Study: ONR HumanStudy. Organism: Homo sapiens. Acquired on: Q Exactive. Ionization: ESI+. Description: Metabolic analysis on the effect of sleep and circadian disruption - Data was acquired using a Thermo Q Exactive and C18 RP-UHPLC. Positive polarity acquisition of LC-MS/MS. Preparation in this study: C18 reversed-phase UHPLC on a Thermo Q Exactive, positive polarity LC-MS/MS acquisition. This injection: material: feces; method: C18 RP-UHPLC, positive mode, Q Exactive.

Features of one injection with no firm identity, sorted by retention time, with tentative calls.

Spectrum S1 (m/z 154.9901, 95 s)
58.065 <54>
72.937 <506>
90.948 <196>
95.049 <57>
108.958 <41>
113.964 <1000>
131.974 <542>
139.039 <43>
Reads as inorganic or metal-containing ion. Confidence 0.80.

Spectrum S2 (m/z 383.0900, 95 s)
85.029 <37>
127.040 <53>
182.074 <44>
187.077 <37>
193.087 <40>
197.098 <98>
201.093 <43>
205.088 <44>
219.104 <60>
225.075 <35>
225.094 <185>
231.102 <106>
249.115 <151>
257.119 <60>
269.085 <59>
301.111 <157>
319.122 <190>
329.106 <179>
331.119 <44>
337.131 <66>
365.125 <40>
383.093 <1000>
Composition C15H20NaO10+; not identified further. This ion alone may not settle the call.

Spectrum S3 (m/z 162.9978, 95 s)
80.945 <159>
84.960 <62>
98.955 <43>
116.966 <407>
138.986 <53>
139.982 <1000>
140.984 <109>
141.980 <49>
Reads as inorganic or metal-containing ion. Confidence 0.80.

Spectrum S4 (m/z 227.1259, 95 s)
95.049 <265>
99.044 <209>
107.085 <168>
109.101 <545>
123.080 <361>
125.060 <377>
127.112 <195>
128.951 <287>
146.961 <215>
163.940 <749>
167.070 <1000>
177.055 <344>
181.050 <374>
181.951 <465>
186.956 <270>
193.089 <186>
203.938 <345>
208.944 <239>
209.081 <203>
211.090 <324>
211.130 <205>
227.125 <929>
Ion formula probably C12H19O4+. This scan alone may not settle the call. Confidence 0.80.
Assigned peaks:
  95.049 = C6H7O+
  99.044 = C5H7O2+
  107.085 = C8H11+
  109.101 = C8H13+
  125.060 = C7H9O2+
  127.112 = C8H15O+
  167.070 = C9H11O3+ loss of C3H8O
  227.125 = C12H19O4+ precursor

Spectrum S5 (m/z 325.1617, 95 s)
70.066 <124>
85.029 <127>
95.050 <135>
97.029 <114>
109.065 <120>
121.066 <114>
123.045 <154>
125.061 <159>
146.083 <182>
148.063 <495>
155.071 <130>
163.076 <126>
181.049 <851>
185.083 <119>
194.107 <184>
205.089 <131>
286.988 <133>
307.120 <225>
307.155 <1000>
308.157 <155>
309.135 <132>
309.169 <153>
Small ions: 85.029 C4H5O2+, 70.066 C4H8N+.

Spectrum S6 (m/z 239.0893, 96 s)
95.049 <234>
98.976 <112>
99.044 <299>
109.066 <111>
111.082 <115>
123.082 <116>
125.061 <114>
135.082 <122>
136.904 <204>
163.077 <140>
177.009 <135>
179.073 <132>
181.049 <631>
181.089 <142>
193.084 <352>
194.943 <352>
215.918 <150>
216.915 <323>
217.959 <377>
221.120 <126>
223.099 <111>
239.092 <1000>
Mass differences fit CH2O2 to 193.084. Small ions: 125.061 C7H9O2+, 111.082 C7H11O+.

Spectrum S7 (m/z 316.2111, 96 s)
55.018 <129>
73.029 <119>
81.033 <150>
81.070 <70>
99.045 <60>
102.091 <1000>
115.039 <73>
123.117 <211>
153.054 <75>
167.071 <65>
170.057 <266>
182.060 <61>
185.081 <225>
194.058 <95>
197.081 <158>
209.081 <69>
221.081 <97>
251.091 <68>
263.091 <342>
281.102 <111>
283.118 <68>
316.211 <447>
Ion formula probably C16H30NO5+. This scan alone may not settle the call. Confidence 0.74.
Assigned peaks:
  55.018 = C3H3O+
  73.029 = C3H5O2+
  81.033 = C5H5O+
  81.070 = C6H9+
  99.045 = C5H7O2+
  102.091 = C5H12NO+
  115.039 = C5H7O3+
  123.117 = C9H15+
  153.054 = C8H9O3+
  167.071 = C9H11O3+
  185.081 = C9H13O4+
  316.211 = C16H30NO5+ precursor

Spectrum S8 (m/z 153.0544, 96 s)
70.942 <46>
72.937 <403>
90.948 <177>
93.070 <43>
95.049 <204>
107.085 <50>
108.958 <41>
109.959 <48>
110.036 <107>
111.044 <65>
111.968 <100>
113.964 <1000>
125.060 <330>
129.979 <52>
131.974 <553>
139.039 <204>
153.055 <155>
Ion C8H9O3+, likely [M+H]+ of C8H8O3; structure open. Some main peaks are unassigned, so the spectrum may be mixed.

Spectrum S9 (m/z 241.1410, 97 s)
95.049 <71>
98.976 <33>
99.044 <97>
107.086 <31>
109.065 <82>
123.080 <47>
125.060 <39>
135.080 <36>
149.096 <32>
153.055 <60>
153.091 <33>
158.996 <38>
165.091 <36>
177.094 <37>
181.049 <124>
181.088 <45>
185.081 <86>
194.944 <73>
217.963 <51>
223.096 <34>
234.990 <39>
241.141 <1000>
Composition C13H21O4+; not identified further. This scan alone may not settle the call. Confidence 0.93.
Assigned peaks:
  95.049 = C6H7O+
  99.044 = C5H7O2+
  107.086 = C8H11+
  109.065 = C7H9O+
  125.060 = C7H9O2+
  135.080 = C9H11O+
  149.096 = C10H13O+ loss of C3H8O3
  153.055 = C8H9O3+ loss of C5H12O
  153.091 = C9H13O2+ loss of C4H8O2
  165.091 = C10H13O2+ loss of C3H8O2
  185.081 = C9H13O4+ loss of C4H8
  241.141 = C13H21O4+ precursor
Chance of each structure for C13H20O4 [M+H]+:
  tridecane-2,5,8,11-tetrone, CCC(=O)CCC(=O)CCC(=O)CCC(C)=O, p=0.08
  tridecane-2,5,8,12-tetrone, CC(=O)CCCC(=O)CCC(=O)CCC(C)=O, p=0.05
  tridecane-2,5,9,12-tetrone, CC(=O)CCC(=O)CCCC(=O)CCC(C)=O, p=0.05
  other, p=0.82

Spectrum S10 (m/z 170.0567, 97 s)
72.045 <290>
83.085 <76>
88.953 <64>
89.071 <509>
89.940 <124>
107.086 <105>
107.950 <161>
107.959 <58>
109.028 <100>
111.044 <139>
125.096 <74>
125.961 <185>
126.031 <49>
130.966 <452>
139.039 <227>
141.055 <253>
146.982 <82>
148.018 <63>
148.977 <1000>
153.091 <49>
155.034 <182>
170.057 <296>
Small ions: 72.045 C3H6NO+.

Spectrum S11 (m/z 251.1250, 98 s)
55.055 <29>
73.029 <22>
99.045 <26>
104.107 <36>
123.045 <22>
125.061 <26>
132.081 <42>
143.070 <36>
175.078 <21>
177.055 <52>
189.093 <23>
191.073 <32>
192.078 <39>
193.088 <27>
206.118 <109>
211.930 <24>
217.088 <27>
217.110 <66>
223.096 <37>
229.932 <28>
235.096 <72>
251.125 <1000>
Ion formula probably C12H20NaO4+. This scan alone may not settle the call.

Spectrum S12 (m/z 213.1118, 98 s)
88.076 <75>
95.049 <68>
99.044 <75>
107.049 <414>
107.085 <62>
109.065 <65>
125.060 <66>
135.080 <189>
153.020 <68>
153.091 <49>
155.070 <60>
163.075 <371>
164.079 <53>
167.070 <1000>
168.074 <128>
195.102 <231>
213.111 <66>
[M+H]+ of C11H16O4; best candidate, uncertain: 4-(3-hydroxypropyl)-2,6-dimethoxyphenol, COc1cc(CCCO)cc(OC)c1O. Class: Phenols. Confidence 0.66.
Assigned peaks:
  95.049 = C6H7O+
  99.044 = C5H7O2+
  107.049 = C7H7O+
  107.085 = C8H11+
  109.065 = C7H9O+
  125.060 = C7H9O2+ loss of C4H8O2
  135.080 = C9H11O+ loss of C2H6O3
  153.091 = C9H13O2+ loss of C2H4O2
  155.070 = C8H11O3+ loss of C3H6O
  163.075 = C10H11O2+ loss of CH6O2
  167.070 = C9H11O3+ loss of C2H6O
  195.102 = C11H15O3+ loss of H2O
  213.111 = C11H17O4+ precursor
Chance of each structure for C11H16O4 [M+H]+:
  4-(3-hydroxypropyl)-2,6-dimethoxyphenol, COc1cc(CCCO)cc(OC)c1O, p=0.66
  other, p=0.34

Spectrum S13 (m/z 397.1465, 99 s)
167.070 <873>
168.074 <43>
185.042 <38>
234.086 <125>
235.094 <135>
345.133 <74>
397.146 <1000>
[M+Na]+ of C17H26O9; a weak lead is Dihydrosyringin, COc1cc(CCCO)cc(OC)c1OC1OC(CO)C(O)C(O)C1O or something close to it. Confidence 0.51.
Assigned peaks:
  167.070 = C9H11O3+
  185.042 = C6H10NaO5+
  235.094 = C11H16NaO4+
  397.146 = C17H26NaO9+ precursor
Chance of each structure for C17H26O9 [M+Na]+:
  Dihydrosyringin, COc1cc(CCCO)cc(OC)c1OC1OC(CO)C(O)C(O)C1O, p=0.41
  other, p=0.59

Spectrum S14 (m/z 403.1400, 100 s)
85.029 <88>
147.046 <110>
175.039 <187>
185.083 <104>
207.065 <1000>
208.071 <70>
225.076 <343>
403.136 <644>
Small ions: 85.029 C4H5O2+. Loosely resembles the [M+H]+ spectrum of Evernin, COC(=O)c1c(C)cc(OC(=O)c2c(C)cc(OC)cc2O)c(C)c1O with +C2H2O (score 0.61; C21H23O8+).

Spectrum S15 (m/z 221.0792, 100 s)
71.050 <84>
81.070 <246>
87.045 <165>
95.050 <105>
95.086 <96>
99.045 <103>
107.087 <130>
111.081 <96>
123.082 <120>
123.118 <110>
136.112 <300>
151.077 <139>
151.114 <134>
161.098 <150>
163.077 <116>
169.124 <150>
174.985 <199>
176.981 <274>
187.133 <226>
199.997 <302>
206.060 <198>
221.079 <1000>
Composition C10H14NaO4+; not identified further. This scan alone may not settle the call. Some main peaks are unassigned, so the spectrum may be mixed.

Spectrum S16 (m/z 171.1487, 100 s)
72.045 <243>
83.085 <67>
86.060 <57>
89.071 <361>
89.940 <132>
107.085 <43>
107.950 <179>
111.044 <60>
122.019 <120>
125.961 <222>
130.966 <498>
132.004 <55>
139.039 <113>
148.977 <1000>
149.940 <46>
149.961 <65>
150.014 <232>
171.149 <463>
Ion formula probably C9H19N2O+. Some main peaks are unassigned, so the spectrum may be mixed.

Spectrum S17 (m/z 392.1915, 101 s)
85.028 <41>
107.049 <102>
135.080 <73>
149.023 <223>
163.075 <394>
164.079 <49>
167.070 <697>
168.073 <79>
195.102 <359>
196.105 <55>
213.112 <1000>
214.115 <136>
[M+NH4]+ of C17H26O9; a weak lead is Dihydrosyringin, COc1cc(CCCO)cc(OC)c1OC1OC(CO)C(O)C(O)C1O or something close to it. Class: Organooxygen compounds. Confidence 0.62.
Assigned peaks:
  85.028 = C4H5O2+
  107.049 = C7H7O+
  135.080 = C9H11O+
  149.023 = C8H5O3+
  163.075 = C10H11O2+
  167.070 = C9H11O3+
  195.102 = C11H15O3+
  213.112 = C11H17O4+
Chance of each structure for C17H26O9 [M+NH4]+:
  Dihydrosyringin, COc1cc(CCCO)cc(OC)c1OC1OC(CO)C(O)C(O)C1O, p=0.62
  other, p=0.38

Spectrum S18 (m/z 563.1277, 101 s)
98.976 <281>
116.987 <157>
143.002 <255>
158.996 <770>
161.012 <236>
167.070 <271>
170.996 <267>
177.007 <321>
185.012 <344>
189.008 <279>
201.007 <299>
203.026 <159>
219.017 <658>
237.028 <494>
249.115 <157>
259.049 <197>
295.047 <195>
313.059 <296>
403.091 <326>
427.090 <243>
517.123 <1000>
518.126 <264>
Mass differences fit CH2O2 to 517.123. Formula candidates: C19H33O15P2+ (score 0.12, explains 100%).

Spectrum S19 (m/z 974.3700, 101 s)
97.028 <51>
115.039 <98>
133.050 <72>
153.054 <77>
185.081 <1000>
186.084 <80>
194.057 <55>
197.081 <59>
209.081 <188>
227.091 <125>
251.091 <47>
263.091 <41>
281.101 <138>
Ion formula probably C40H64NO26+. Confidence 0.67.
Assigned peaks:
  97.028 = C5H5O2+
  115.039 = C5H7O3+
  133.050 = C5H9O4+
  153.054 = C8H9O3+
  185.081 = C9H13O4+
  197.081 = C10H13O4+
  209.081 = C11H13O4+
  227.091 = C11H15O5+
  251.091 = C13H15O5+
  263.091 = C14H15O5+
  281.101 = C14H17O6+

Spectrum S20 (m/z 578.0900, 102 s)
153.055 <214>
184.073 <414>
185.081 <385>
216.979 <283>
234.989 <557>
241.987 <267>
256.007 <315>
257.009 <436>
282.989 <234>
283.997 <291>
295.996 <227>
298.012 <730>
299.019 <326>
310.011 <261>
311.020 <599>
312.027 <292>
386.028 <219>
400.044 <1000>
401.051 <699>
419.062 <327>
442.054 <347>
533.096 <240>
Formula candidates: C28H20NO13+ (score 0.16, explains 96%).

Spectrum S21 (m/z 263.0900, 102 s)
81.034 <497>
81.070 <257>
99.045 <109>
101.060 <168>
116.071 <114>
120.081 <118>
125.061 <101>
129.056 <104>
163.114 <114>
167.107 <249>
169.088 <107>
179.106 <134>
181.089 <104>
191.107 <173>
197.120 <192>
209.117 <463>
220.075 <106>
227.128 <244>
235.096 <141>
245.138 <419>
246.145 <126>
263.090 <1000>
Mass differences fit CO to 235.096. Small ions: 125.061 C7H9O2+, 116.071 C5H10NO2+.

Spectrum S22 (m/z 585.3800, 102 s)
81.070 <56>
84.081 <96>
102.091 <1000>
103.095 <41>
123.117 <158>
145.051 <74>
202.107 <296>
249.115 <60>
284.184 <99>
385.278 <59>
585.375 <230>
Small ions: 84.081 C5H10N+, 81.070 C6H9+.
